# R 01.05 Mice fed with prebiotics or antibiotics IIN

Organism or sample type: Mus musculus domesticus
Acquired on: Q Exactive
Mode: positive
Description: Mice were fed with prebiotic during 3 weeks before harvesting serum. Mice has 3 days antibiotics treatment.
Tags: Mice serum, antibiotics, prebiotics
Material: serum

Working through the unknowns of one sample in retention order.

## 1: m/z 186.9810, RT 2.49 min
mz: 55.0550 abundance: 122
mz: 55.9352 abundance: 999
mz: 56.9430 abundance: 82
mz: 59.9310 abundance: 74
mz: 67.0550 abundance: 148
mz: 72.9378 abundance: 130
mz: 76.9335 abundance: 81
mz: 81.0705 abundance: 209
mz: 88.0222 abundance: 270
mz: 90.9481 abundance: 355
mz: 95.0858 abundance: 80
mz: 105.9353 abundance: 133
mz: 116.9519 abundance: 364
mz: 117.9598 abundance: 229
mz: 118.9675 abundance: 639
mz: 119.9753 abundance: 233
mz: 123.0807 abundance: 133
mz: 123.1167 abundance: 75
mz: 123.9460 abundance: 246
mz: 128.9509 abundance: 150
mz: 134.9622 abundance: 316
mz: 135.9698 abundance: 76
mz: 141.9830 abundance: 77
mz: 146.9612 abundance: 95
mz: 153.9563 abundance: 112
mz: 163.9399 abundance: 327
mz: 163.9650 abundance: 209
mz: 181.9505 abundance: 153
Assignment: Likely inorganic or metal-containing ion. Estimated probability 0.80.

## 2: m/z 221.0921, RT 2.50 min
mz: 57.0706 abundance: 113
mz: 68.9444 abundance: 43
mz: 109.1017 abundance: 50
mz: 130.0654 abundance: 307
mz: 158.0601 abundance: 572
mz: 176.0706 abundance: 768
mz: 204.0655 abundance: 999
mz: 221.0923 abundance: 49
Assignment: [M+H]+ of C11H12N2O3; best candidate, uncertain: Oxindolylalanine, NC(CC1C(=O)Nc2ccccc21)C(=O)O. Estimated probability 0.59.
Peaks: 221.0923 C11H13N2O3+ (precursor); 204.0655 C11H10NO3+ loss of NH3; 176.0706 C10H10NO2+ loss of CH3NO; 158.0601 C10H8NO+ loss of CH5NO2; 130.0654 C9H8N+ loss of C2H5NO3; 109.1017 C8H13+ loss of C3N2O3; 57.0706 C4H9+ loss of C7H4N2O3
Chance of each structure for C11H12N2O3 [M+H]+: Oxindolylalanine, NC(CC1C(=O)Nc2ccccc21)C(=O)O, p=0.59; 2-amino-3-(5-hydroxy-1H-indol-4-yl)propanoic acid, NC(Cc1c(O)ccc2[nH]ccc12)C(=O)O, p=0.04; 3-(4-oxo-2,3-dihydro-1H-quinazolin-2-yl)propanoic acid, O=C(O)CCC1NC(=O)c2ccccc2N1, p=0.03; other, p=0.34

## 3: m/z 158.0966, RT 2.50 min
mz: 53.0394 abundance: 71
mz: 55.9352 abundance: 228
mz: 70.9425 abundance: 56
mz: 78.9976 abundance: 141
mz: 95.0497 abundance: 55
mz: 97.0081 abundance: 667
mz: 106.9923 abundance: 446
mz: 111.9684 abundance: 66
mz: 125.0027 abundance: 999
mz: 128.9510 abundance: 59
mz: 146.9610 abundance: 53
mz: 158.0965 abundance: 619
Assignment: No confident match or formula.

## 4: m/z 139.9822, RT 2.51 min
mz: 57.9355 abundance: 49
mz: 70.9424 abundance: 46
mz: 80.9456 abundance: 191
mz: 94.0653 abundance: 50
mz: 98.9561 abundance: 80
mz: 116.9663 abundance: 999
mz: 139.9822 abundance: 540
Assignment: Likely inorganic or metal-containing ion. Estimated probability 0.80.

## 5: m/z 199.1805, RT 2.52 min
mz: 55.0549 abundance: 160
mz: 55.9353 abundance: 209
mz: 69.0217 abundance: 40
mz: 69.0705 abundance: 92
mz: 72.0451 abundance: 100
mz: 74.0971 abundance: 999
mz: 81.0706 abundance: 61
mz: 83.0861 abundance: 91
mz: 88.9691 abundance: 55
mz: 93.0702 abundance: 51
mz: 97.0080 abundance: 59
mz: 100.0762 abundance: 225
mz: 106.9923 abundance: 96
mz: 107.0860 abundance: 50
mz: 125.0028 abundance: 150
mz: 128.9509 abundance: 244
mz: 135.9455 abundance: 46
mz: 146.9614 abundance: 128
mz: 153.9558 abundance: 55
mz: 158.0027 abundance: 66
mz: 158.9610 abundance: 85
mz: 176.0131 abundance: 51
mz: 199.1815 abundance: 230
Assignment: Ion formula probably C11H23N2O+. Estimated probability 0.57.
Peaks: 199.1815 C11H23N2O+ (precursor); 107.0860 C8H11+ loss of C3H12N2O; 100.0762 C5H10NO+ loss of C6H13N; 93.0702 C7H9+ loss of C4H14N2O; 83.0861 C6H11+ loss of C5H12N2O; 81.0706 C6H9+ loss of C5H14N2O; 74.0971 C4H12N+ loss of C7H11NO; 72.0451 C3H6NO+ loss of C8H17N; 69.0705 C5H9+ loss of C6H14N2O; 55.0549 C4H7+ loss of C7H16N2O
Chance of each structure for C11H22N2O [M+H]+: 3-cyclohexyl-1,1-diethylurea, CCN(CC)C(=O)NC1CCCCC1, p=0.35; other, p=0.65

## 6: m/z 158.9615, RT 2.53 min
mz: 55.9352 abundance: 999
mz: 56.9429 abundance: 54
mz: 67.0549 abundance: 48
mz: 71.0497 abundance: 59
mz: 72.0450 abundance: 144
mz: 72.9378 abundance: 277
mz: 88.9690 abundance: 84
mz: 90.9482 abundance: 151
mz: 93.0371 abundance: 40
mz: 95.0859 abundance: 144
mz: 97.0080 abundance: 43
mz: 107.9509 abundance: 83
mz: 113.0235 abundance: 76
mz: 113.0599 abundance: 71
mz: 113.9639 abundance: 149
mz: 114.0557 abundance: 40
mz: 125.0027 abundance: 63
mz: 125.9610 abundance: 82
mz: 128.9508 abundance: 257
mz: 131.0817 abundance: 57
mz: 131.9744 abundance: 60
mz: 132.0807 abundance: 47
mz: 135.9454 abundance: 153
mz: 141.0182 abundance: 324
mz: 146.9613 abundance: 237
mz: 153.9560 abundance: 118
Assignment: Reads as iron adduct ion (FeC3H5NO3+). Estimated probability 0.97.

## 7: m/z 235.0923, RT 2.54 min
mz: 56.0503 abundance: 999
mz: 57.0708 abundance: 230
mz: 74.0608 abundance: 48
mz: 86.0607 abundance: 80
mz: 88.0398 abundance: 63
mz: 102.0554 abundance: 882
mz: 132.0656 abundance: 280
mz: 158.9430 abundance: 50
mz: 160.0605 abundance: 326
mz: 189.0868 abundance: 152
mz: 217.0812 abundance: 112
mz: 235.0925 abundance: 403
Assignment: [M+H]+ of C8H14N2O6; best candidate, uncertain: Ethylenediaminetriacetic acid, O=C(O)CNCCN(CC(=O)O)CC(=O)O. Estimated probability 0.70.
Peaks: 235.0925 C8H15N2O6+ (precursor); 189.0868 C7H13N2O4+ loss of CH2O2; 160.0605 C6H10NO4+ loss of C2H5NO2; 132.0656 C5H10NO3+ loss of C3H5NO3; 102.0554 C4H8NO2+ loss of C4H7NO4; 88.0398 C3H6NO2+ loss of C5H9NO4; 86.0607 C4H8NO+ loss of C4H7NO5; 74.0608 C3H8NO+ loss of C5H7NO5; 57.0708 C4H9+ loss of C4H6N2O6; 56.0503 C3H6N+ loss of C5H9NO6
Chance of each structure for C8H14N2O6 [M+H]+: Ethylenediaminetriacetic acid, O=C(O)CNCCN(CC(=O)O)CC(=O)O, p=0.70; other, p=0.30

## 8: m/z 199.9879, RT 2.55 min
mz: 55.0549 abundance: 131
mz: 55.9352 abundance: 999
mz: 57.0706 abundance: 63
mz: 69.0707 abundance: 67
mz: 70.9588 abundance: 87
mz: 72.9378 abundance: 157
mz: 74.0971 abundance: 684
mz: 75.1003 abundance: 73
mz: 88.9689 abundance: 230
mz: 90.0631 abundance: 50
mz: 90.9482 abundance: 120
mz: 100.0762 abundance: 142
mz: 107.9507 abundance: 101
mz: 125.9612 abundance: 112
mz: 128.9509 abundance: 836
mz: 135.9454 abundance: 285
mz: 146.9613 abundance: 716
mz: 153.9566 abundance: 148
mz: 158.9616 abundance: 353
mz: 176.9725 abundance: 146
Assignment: Likely inorganic or metal-containing ion. Estimated probability 0.80.

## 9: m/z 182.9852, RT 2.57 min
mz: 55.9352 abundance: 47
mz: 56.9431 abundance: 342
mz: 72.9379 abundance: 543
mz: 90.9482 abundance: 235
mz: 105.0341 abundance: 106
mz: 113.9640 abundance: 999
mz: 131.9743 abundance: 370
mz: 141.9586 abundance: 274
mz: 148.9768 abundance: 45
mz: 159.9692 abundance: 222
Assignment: Likely inorganic or metal-containing ion. Estimated probability 0.80.

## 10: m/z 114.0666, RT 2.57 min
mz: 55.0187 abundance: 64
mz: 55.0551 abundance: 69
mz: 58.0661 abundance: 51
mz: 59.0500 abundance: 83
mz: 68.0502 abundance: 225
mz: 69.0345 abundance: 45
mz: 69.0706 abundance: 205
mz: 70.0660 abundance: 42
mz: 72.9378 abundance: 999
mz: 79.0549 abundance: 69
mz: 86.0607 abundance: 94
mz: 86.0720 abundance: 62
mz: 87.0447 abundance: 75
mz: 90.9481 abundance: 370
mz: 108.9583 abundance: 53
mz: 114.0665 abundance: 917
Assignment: Ion formula probably C4H8N3O+.

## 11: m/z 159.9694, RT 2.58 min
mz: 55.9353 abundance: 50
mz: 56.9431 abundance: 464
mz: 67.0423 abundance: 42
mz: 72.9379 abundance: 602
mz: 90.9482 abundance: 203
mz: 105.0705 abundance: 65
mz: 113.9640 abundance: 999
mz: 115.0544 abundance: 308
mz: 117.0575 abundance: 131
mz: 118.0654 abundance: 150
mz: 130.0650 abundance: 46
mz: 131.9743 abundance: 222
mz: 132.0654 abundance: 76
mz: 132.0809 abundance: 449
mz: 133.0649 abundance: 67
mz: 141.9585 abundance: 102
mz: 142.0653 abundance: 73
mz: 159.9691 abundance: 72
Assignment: Likely inorganic or metal-containing ion. Estimated probability 0.80.

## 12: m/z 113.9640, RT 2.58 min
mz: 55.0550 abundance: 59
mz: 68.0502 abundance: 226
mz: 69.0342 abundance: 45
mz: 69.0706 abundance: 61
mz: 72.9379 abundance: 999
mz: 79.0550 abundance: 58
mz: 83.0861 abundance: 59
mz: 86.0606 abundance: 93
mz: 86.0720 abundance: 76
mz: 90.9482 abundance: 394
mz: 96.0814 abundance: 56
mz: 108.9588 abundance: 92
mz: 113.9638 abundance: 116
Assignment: Reads as iron adduct ion (FeC2H4NO+). Estimated probability 0.97.

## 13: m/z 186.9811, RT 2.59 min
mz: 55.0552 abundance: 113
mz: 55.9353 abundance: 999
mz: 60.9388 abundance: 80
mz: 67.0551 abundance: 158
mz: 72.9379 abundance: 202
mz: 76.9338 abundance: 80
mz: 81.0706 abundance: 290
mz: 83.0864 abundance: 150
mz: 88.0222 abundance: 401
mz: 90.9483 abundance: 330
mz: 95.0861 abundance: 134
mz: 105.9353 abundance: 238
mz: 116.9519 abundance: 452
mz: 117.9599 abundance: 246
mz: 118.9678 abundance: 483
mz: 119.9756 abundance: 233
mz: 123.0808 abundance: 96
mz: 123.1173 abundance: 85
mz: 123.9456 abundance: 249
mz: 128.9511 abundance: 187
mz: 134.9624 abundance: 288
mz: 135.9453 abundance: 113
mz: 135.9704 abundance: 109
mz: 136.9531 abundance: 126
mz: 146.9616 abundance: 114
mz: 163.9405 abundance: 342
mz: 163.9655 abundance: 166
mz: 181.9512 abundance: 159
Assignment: Likely inorganic or metal-containing ion. Estimated probability 0.80.

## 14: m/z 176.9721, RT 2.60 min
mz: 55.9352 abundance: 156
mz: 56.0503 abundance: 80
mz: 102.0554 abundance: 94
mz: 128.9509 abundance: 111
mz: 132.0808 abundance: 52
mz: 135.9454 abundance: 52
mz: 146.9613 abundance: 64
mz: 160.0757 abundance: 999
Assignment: Reads as iron adduct ion (FeC3H7NO4+). Estimated probability 0.94.

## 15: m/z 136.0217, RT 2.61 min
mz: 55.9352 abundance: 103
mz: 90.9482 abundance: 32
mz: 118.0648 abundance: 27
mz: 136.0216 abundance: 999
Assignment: Likely inorganic or metal-containing ion. Estimated probability 0.80.

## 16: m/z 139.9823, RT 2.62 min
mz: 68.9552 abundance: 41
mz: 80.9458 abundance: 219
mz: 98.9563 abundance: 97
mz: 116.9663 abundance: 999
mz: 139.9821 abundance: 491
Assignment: Likely inorganic or metal-containing ion. Estimated probability 0.80.

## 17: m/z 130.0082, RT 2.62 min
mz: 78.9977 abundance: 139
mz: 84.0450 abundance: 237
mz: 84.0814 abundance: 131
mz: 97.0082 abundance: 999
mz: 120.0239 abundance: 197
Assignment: Reads as aluminium adduct ion (AlC3H5NO3+). Estimated probability 0.52.

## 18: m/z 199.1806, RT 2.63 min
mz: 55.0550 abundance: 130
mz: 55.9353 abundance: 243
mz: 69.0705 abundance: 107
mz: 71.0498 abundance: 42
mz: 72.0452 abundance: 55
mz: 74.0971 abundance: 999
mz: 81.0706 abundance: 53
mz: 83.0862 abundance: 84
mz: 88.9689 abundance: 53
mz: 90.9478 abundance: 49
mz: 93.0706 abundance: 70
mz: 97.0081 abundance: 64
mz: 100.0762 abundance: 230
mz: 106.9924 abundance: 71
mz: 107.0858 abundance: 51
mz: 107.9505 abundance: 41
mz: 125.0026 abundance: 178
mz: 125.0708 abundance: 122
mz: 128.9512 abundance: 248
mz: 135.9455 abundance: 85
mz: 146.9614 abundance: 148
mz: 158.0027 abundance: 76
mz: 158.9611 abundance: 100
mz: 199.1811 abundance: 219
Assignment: Ion formula probably C11H23N2O+. Estimated probability 0.57.
Peaks: 199.1811 C11H23N2O+ (precursor); 107.0858 C8H11+ loss of C3H12N2O; 100.0762 C5H10NO+ loss of C6H13N; 93.0706 C7H9+ loss of C4H14N2O; 83.0862 C6H11+ loss of C5H12N2O; 81.0706 C6H9+ loss of C5H14N2O; 74.0971 C4H12N+ loss of C7H11NO; 72.0452 C3H6NO+ loss of C8H17N; 71.0498 C4H7O+ loss of C7H16N2; 69.0705 C5H9+ loss of C6H14N2O; 55.0550 C4H7+ loss of C7H16N2O
Chance of each structure for C11H22N2O [M+H]+: 3-cyclohexyl-1,1-diethylurea, CCN(CC)C(=O)NC1CCCCC1, p=0.35; other, p=0.65

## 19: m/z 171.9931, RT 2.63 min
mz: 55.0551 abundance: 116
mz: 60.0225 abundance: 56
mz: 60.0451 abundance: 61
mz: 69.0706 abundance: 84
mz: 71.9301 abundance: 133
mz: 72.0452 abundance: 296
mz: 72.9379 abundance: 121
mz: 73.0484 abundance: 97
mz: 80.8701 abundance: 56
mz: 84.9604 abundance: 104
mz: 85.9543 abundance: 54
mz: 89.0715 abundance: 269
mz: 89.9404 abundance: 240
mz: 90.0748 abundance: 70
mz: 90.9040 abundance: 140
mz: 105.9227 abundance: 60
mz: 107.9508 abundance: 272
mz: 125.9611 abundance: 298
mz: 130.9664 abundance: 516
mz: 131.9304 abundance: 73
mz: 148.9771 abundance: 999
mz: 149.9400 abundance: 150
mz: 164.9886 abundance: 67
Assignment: Likely inorganic or metal-containing ion. Estimated probability 0.80.
